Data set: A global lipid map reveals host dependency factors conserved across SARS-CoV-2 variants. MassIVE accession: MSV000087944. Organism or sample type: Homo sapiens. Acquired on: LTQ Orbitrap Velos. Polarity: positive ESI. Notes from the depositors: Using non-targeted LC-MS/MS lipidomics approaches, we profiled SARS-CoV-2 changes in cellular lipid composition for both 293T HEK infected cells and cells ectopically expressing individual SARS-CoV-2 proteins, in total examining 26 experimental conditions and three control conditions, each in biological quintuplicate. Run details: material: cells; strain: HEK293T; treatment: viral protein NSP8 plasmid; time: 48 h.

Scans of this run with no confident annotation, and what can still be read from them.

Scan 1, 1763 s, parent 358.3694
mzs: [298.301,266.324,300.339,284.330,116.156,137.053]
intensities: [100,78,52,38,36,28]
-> Ion formula probably C22H48NO2+. Some main peaks are unassigned, so the spectrum may be mixed.

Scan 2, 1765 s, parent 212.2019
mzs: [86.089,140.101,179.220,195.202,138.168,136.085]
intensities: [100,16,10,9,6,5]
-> Ion formula probably C13H26NO+. This scan alone may not settle the call. Some main peaks are unassigned, so the spectrum may be mixed.

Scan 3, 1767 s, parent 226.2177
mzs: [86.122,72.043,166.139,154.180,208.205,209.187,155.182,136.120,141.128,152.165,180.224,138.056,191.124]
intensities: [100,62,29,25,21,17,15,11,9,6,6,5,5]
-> Ion formula probably C14H28NO+. This scan alone may not settle the call. Some main peaks are unassigned, so the spectrum may be mixed.

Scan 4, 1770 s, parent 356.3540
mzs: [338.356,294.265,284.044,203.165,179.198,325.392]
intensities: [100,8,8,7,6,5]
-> Ion formula probably C22H46NO2+. Some main peaks are unassigned, so the spectrum may be mixed.

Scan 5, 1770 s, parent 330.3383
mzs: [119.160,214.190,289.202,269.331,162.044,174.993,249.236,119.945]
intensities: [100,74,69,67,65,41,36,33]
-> Ion formula probably C20H44NO2+. Some main peaks are unassigned, so the spectrum may be mixed.

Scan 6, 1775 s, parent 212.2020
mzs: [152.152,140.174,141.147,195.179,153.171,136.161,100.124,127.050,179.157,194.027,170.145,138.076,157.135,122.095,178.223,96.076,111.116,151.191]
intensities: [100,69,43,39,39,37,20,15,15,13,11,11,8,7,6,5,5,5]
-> Ion formula probably C13H26NO+. Some main peaks are unassigned, so the spectrum may be mixed.

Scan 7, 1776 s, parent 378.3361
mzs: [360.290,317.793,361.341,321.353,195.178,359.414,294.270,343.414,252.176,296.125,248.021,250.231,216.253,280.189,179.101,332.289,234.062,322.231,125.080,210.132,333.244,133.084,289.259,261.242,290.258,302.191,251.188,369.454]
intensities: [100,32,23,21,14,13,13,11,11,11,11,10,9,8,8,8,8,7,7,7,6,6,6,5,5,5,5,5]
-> The ion is C22H45NNaO2+. This ion alone may not settle the call. Some main peaks are unassigned, so the spectrum may be mixed.

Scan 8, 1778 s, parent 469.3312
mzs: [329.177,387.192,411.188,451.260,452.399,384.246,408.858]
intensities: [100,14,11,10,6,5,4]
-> Ion formula probably C28H46NaO4+. This scan alone may not settle the call. Some main peaks are unassigned, so the spectrum may be mixed.
